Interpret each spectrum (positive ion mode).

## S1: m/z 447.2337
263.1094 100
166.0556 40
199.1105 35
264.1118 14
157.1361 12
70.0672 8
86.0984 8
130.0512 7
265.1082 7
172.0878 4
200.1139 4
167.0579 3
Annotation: Reads as magnesium adduct ion (MgC15H36N4O8Na+). RT 1.5 min.

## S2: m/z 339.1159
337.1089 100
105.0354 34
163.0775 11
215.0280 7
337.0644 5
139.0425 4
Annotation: [M+Na]+ of C18H18O5; best candidate, uncertain: Diethylene glycol dibenzoate, O=C(OCCOCCOC(=O)c1ccccc1)c1ccccc1. The selected precursor is its M+2 isotope peak. RT 1.5 min.

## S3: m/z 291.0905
139.0411 100 C7H7O3+
123.0464 70
147.0461 38 C9H7O2+
161.0617 17 C10H9O2+
179.0733 12
165.0563 10 C9H9O3+
207.0674 10 C11H11O4+ (C4H4O2 lost)
140.0446 7
124.0489 7
119.0516 7
143.0516 7
177.0565 6 C10H9O3+
163.0396 5 C9H7O3+
189.0565 4 C11H9O3+
105.0369 4
205.0899 4
181.0506 4
148.0480 4
151.0391 3
95.0510 3
162.0635 3
197.0161 3
Annotation: [M+H]+ of C15H14O6, probably epicatechin, Oc1cc(O)c2c(c1)OC(c1ccc(O)c(O)c1)C(O)C2. RT 1.6 min.
Candidates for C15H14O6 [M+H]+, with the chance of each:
- 0.82 epicatechin, Oc1cc(O)c2c(c1)OC(c1ccc(O)c(O)c1)C(O)C2
- 0.18 not listed

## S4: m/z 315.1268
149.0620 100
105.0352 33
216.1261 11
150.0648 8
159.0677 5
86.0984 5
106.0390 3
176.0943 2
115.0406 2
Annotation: Formula candidates: C16H19N4OS+ (93% of fragment height). By mass alone: 86.0984 C5H12N+. RT 1.6 min.

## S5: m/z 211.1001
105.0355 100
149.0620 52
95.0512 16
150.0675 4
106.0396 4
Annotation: Formula candidates: C8H19O4S+ (76% of fragment height). RT 1.7 min.

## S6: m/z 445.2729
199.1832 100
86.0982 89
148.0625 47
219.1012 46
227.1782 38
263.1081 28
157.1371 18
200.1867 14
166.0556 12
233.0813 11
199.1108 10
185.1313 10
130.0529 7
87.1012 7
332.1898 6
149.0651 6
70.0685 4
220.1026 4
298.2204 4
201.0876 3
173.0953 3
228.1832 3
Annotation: Formula candidates: C22H41N2O5S+ (89% of fragment height). By mass alone: 86.0982 C5H12N+. Possible markers: 86.0982 (leucine or isoleucine immonium). RT 1.7 min.

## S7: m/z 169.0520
111.0095 100 C5H3O3+ (C3H6O lost)
141.0572 36
126.0333 33
68.9988 12 C3HO2+
84.9620 8
111.0457 6 C6H7O2+ (C2H2O2 lost)
81.0340 4 C5H5O+ (C3H4O3 lost)
110.9864 4
98.0390 4
124.0159 4
127.0389 4
109.0301 3
169.0515 3 precursor
Annotation: [M+H]+ of C8H8O4; best candidate, uncertain: 2,6-Dimethoxyquinone, COC1=CC(=O)C=C(OC)C1=O. Likely class: Organooxygen compounds. RT 1.7 min.
Candidates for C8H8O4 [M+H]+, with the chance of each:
- 0.60 2,6-Dimethoxyquinone, COC1=CC(=O)C=C(OC)C1=O
- 0.14 2,5-Dimethoxy-1,4-benzoquinone, COC1=CC(=O)C(OC)=CC1=O
- 0.05 4,5-dimethoxycyclohexa-3,5-diene-1,2-dione, COC1=CC(=O)C(=O)C=C1OC
- 0.04 3,5-dimethoxycyclohexa-3,5-diene-1,2-dione, COC1=CC(=O)C(=O)C(OC)=C1
- 0.17 not listed

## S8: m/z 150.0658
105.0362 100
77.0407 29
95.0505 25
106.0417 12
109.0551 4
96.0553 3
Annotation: C7H8N3O+; most likely C7H7N3O as [M+H]+. No structure assigned. Much of the strong signal is not assigned to this ion. RT 1.8 min.

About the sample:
Sample origin: Homo sapiens
Mass spectrometer: maXis
Preparation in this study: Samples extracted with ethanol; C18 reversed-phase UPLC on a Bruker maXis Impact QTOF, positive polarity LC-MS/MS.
Material: oral cavity swab
Method: C18 RP-UPLC maXis Impact positive mode
Clinical group: healthy late preterm infant
Keywords: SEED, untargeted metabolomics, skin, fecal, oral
